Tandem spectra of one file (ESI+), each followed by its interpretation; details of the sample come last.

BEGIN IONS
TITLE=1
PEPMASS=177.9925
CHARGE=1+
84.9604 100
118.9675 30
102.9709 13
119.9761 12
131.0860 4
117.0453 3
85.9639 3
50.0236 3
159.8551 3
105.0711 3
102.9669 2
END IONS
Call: Reads as inorganic or metal-containing ion. Observed at 9.0 min.

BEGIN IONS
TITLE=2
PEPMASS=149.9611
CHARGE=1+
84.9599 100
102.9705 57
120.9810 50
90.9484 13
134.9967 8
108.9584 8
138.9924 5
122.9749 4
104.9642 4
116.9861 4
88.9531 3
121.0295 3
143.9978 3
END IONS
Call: Reads as inorganic or metal-containing ion. Observed at 12.7 min.

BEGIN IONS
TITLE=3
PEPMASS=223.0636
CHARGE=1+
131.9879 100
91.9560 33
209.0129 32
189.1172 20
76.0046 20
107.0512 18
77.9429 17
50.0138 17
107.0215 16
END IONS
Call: Reads as iron adduct ion (FeC8H15N4+). Observed at 13.6 min.

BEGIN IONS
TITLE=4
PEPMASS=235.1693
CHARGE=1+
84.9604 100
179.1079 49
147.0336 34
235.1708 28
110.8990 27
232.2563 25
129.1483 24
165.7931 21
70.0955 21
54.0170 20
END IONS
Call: Ion formula probably C15H23O2+. Some main peaks are unassigned, so the spectrum may be mixed. Observed at 12.1 min.

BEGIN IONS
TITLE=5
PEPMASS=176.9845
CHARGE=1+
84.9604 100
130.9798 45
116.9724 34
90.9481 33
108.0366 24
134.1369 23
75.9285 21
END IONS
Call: Reads as inorganic or metal-containing ion. Observed at 4.0 min.

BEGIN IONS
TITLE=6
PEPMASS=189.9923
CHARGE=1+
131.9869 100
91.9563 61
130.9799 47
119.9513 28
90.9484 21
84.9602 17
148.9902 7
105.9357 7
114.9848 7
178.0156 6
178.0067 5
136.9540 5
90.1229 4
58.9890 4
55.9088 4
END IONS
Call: Reads as inorganic or metal-containing ion. Observed at 13.0 min.

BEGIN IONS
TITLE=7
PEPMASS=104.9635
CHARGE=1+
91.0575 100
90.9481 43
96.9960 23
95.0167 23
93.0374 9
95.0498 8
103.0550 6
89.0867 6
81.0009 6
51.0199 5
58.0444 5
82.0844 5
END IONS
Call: No confident formula. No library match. Observed at 12.9 min.

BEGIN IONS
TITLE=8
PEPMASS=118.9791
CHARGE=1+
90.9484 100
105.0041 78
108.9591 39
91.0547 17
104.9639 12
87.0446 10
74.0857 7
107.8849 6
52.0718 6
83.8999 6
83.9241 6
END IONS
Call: Reads as inorganic or metal-containing ion. Observed at 4.6 min.

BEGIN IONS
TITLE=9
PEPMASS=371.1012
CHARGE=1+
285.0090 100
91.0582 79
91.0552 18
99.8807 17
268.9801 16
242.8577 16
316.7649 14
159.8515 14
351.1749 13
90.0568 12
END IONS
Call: Reads as siloxane background ion. This scan alone may not settle the call. Observed at 13.5 min.

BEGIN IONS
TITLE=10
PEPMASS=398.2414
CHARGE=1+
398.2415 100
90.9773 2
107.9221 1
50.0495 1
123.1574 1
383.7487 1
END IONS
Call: Ion formula probably C21H33N3NaO3+. Another ion of the same compound would help confirm this. Observed at 9.5 min.

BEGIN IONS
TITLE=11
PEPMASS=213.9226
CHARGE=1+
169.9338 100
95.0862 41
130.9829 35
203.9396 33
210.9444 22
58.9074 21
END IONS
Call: Precursor loses CO2 to 169.9338. No confident formula. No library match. Observed at 1.5 min.

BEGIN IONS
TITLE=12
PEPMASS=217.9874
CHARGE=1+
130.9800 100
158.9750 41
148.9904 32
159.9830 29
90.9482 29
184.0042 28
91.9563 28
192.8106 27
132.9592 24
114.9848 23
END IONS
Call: Reads as inorganic or metal-containing ion. Observed at 1.1 min.

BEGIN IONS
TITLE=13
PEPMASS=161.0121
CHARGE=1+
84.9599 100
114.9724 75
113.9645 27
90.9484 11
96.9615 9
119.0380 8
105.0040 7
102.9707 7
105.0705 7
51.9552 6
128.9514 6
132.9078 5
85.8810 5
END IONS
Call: Reads as inorganic or metal-containing ion. Observed at 13.7 min.

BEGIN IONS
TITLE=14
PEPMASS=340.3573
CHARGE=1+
340.3572 100 C22H46NO+ (precursor)
88.0764 30 C4H10NO+
102.0921 19 C5H12NO+
116.1072 7 C6H14NO+
90.9774 5
97.1020 4 C7H13+
80.9484 2
158.1551 2 C9H20NO+
95.0860 2 C7H11+
144.1389 2 C8H18NO+
100.0763 2 C5H10NO+
130.1235 2 C7H16NO+
135.1177 1 C10H15+
169.0162 1
242.2500 1 C15H32NO+
242.1589 1
83.0859 1
97.0655 1
200.2016 1
186.9612 1
97.8972 1
248.0840 1
END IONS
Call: Tentatively Docosanamide, CCCCCCCCCCCCCCCCCCCCCC(N)=O or a related isomer (C22H45NO, [M+H]+). Observed at 11.2 min.
Chance of each structure for C22H45NO [M+H]+: Docosanamide, CCCCCCCCCCCCCCCCCCCCCC(N)=O, p=0.64; amylamine-C17:0, CCCCCCCCCCCCCCCCC(=O)NCCCCC, p=0.04; none of these, p=0.32

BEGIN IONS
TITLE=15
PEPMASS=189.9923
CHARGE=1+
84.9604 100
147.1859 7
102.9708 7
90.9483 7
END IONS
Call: Reads as inorganic or metal-containing ion. Observed at 7.8 min.

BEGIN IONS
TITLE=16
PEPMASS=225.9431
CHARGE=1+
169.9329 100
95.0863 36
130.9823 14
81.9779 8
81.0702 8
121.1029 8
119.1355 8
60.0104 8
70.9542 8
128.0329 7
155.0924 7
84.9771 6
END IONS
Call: No confident formula. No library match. Observed at 0.5 min.

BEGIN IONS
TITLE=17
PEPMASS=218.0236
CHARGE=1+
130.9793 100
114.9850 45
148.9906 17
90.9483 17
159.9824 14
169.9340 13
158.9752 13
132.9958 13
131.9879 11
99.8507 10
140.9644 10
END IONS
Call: Reads as inorganic or metal-containing ion. Observed at 2.9 min.

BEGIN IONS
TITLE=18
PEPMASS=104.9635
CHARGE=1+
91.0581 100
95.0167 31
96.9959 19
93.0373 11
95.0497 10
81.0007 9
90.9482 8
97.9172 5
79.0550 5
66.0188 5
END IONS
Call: No confident formula. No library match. Observed at 6.3 min.

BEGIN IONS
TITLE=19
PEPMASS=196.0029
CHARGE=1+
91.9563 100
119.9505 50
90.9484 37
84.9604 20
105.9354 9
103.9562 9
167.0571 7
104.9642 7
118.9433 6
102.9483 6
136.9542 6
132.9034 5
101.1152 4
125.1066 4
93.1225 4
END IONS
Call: Reads as inorganic or metal-containing ion. Observed at 9.0 min.

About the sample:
MS platform: Thermo Fusion
Run type: blank
Study: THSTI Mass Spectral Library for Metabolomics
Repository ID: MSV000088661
